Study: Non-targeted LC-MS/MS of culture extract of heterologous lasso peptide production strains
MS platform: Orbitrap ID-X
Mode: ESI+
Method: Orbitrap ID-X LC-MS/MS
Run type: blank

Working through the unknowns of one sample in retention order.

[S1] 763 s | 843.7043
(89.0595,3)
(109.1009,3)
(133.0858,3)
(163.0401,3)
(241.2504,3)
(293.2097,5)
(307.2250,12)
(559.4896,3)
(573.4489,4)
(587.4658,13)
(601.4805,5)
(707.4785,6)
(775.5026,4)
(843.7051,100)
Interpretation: Small ions: 109.1009 C8H13+, 89.0595 C4H9O2+.

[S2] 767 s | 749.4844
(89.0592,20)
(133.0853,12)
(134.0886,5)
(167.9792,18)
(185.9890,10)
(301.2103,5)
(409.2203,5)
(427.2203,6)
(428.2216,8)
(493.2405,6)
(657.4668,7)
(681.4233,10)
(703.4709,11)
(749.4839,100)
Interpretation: Small ions: 89.0592 C4H9O2+.

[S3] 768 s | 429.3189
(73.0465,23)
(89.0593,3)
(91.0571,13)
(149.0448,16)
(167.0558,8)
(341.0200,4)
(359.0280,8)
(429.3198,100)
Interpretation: Likely siloxane background ion.
